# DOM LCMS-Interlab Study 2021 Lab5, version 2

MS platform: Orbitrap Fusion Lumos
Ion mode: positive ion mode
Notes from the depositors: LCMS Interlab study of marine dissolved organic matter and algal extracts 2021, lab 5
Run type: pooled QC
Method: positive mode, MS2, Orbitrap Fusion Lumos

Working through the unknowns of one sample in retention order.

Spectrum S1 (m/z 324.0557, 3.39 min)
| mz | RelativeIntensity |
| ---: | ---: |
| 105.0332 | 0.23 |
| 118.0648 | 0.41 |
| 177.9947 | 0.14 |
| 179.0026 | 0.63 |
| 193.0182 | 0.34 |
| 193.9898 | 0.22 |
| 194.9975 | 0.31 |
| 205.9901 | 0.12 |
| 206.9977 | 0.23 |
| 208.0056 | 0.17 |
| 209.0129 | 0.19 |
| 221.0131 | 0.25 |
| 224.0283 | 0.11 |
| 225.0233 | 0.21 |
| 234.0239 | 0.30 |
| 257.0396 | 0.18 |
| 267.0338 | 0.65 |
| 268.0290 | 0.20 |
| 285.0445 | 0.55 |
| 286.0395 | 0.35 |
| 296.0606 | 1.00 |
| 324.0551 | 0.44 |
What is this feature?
Likely iron adduct ion: FeC10H22NO5S+.

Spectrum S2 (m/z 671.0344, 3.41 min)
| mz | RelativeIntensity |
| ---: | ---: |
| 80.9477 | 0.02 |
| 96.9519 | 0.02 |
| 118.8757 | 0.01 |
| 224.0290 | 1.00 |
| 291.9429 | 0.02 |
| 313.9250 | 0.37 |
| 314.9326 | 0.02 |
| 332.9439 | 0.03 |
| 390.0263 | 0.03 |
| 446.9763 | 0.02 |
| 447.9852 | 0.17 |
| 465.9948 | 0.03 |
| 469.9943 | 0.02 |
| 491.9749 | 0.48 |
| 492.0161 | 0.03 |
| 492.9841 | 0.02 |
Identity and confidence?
Reads as inorganic or metal-containing ion.

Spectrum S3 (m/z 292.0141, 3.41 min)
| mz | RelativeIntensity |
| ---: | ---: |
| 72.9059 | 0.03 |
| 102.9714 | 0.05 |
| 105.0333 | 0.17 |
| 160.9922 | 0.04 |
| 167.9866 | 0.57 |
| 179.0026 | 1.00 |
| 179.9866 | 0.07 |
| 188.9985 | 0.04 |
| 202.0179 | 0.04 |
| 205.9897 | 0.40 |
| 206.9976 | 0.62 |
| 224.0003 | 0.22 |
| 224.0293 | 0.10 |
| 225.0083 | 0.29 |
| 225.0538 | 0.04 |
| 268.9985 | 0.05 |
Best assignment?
Likely iron adduct ion: FeC11H12N2O4+.
